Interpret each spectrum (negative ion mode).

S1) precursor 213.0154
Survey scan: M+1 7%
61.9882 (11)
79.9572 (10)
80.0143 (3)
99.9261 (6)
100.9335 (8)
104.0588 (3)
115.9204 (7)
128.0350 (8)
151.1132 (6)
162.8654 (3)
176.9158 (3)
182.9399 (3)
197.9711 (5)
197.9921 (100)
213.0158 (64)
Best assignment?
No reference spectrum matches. Ranked ion formulas (unconfirmed): C7H5N2O6- (38% of fragment height). tR 5.3 min. Collision energy 40.

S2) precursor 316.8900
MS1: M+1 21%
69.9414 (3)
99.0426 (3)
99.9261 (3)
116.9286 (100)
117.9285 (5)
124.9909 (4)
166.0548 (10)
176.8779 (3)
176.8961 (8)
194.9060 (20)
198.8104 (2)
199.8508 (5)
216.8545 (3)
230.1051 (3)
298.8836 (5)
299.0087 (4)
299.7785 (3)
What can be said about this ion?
Reads as inorganic or metal-containing ion. Estimated probability 0.80. tR 5.1 min. Collision energy 40.

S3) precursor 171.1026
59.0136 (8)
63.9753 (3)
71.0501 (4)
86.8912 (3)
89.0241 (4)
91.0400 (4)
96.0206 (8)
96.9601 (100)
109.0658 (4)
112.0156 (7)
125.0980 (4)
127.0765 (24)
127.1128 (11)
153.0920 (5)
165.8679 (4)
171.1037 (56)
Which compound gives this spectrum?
Peaks explained: 153.0920 C9H13O2-, 127.1128 C8H15O-, 127.0765 C7H11O2-, 59.0136 C2H3O2-. Best ion formula, uncertain: C9H15O3-. The spectrum may be mixed. tR 5.2 min. Collision energy 40.

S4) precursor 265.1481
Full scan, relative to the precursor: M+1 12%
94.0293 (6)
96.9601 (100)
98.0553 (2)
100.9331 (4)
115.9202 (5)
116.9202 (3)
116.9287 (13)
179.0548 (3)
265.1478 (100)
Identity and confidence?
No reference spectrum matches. Ranked ion formulas (unconfirmed): C12H25O4S- (38% of fragment height). tR 5.2 min. Collision energy 40.

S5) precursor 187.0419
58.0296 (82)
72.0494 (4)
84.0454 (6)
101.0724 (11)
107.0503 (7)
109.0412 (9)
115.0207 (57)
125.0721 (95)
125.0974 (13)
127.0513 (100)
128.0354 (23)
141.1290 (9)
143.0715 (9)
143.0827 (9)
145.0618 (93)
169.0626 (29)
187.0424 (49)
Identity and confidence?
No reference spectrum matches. No confident formula. The spectrum may be mixed. tR 5.3 min. Collision energy 40.

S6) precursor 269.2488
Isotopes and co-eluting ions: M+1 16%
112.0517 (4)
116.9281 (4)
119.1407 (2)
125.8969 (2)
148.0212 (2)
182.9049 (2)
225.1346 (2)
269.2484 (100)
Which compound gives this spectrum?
Best ion formula, uncertain: C17H33O2-. tR 5.1 min. Collision energy 40.

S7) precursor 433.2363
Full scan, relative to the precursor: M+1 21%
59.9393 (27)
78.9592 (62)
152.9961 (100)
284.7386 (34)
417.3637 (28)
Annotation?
Assigned ions: 152.9961 C3H6O5P-, 78.9592 O3P-. Probably LPA 18:2, C21H39O7P, as [M-H]-. Estimated probability 0.82. tR 5.1 min. Collision energy 40.

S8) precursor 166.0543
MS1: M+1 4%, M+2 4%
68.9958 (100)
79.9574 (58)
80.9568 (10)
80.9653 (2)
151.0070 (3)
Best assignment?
Best ion formula, uncertain: C5H12NO3S-. This scan alone may not settle the call. Much of the strong signal is not assigned to this ion. tR 5.2 min. Collision energy 40.

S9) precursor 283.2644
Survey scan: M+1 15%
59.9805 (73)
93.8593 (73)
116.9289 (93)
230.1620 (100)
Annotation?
Best ion formula, uncertain: C18H35O2-. Much of the strong signal is not assigned to this ion. tR 5.3 min. Collision energy 40.

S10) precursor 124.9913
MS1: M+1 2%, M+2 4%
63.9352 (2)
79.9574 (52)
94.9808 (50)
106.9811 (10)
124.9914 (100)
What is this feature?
Assigned ions: 106.9811 C2H3O3S-, 94.9808 CH3O3S-. Likely Isethionic acid, O=S(=O)(O)CCO (C2H6O4S, [M-H]-). Class: Organic sulfonic acids and derivatives. Estimated probability 0.88. tR 5.0 min. Collision energy 40.
Possible structures for C2H6O4S [M-H]- (probability): Isethionic acid, O=S(=O)(O)CCO (88%); other (12%)

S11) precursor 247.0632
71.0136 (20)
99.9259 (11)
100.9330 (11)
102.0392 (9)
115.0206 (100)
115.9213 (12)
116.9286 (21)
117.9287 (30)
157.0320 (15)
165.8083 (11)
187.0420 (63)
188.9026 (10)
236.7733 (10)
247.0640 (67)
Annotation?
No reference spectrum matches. No confident formula. Mass differences fit C2H4O2 to 187.0420, C5H8O4 to 115.0206. tR 5.3 min. Collision energy 40.

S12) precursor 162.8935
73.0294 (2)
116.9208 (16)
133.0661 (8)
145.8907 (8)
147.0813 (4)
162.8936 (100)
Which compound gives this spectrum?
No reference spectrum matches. No confident formula. The spectrum may be mixed. tR 5.2 min. Collision energy 40.

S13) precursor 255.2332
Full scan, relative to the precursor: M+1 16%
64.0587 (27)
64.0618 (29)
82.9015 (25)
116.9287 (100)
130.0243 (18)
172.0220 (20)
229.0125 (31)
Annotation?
Best ion formula, uncertain: C16H31O2-. Much of the strong signal is not assigned to this ion. tR 5.3 min. Collision energy 40.

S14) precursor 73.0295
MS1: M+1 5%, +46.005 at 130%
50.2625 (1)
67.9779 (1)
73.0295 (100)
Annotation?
Best ion formula, uncertain: C3H5O2-. This ion alone may not settle the call. tR 5.3 min. Collision energy 40.

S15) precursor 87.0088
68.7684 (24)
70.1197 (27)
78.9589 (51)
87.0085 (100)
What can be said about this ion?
Composition C3H3O3-; not identified further. Possibly formed in the source. The spectrum may be mixed. tR 5.3 min. Collision energy 40.

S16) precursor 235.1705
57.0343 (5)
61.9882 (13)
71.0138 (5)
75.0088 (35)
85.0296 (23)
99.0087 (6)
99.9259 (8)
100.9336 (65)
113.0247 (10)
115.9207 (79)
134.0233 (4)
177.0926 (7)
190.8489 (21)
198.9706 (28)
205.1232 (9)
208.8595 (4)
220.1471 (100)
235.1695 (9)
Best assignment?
Fragments: 205.1232 C13H17O2-, 177.0926 C11H13O2-, 85.0296 C4H5O2-, 71.0138 C3H3O2-, 57.0343 C3H5O-. Composition C15H23O2-; not identified further. Much of the strong signal is not assigned to this ion. The spectrum may be mixed. tR 5.2 min. Collision energy 40.

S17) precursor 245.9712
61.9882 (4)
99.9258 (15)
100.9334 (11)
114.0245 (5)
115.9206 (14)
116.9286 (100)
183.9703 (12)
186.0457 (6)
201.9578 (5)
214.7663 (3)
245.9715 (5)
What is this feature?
Reads as inorganic or metal-containing ion. Estimated probability 0.80. tR 5.2 min. Collision energy 40.

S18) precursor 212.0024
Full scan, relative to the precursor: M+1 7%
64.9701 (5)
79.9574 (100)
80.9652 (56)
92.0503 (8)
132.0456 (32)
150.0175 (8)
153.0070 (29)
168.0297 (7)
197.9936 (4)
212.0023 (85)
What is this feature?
Likely Indoxyl sulfate, O=S(=O)(O)Oc1c[nH]c2ccccc12 (C8H7NO4S, [M-H]-). Class: Organic sulfuric acids and derivatives. Estimated probability 0.72. tR 5.1 min. Collision energy 40.
Possible structures for C8H7NO4S [M-H]- (probability): Indoxyl sulfate, O=S(=O)(O)Oc1c[nH]c2ccccc12 (72%); 3-hydroxyindole-1-sulfonic acid, O=S(=O)(O)n1cc(O)c2ccccc21 (3%); other (25%)

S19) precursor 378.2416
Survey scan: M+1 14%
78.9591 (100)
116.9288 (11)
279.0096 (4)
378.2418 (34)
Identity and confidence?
Probably SPBP 18:1;O2, C18H38NO5P, as [M-H]-. Estimated probability 0.76. tR 5.3 min. Collision energy 40.

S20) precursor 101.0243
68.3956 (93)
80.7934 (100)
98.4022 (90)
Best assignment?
Composition C4H5O3-; not identified further. This scan alone may not settle the call. The spectrum may be mixed. tR 5.0 min. Collision energy 40.

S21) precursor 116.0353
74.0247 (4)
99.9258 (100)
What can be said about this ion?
Best ion formula, uncertain: C4H6NO3-. Much of the strong signal is not assigned to this ion. The spectrum may be mixed. tR 5.0 min. Collision energy 40.

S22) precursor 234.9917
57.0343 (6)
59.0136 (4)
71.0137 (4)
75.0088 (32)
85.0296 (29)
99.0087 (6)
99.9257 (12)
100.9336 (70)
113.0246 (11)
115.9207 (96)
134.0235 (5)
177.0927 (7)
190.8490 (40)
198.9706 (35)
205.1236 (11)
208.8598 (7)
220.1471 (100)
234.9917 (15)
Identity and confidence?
Reads as metal adduct ion. Estimated probability 0.56. The spectrum may be mixed. tR 5.2 min. Collision energy 40.

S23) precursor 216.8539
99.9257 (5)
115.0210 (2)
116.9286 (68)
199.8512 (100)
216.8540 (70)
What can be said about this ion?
Reads as inorganic or metal-containing ion. Estimated probability 0.80. tR 5.1 min. Collision energy 40.

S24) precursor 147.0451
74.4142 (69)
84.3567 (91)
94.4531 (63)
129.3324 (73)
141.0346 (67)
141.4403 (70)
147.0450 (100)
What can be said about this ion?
Composition C9H7O2-; not identified further. Possibly formed in the source. Much of the strong signal is not assigned to this ion. The spectrum may be mixed. tR 5.1 min. Collision energy 40.

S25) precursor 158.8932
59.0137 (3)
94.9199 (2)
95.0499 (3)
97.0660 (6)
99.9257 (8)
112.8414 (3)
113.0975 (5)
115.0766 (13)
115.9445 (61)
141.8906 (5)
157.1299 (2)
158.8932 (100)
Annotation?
Reads as inorganic or metal-containing ion. Estimated probability 0.80. The spectrum may be mixed. tR 5.2 min. Collision energy 40.

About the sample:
Mass spectrometer: Thermo Q Exactive HF-X Orbitrap
Method: negative ion data-dependent MS/MS
Run type: pooled QC
Sample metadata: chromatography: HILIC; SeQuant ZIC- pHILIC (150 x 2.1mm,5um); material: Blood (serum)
Study: Aromatic Microbial Metabolite Hippuric Acid Potentiates Pro-Inflammatory Responses in Macrophages through TLR-MyD88 Signaling and Lipid Remodeling - Non-targeted metabolomics of C57BL/6 mice infected with Escherichia coli
Repository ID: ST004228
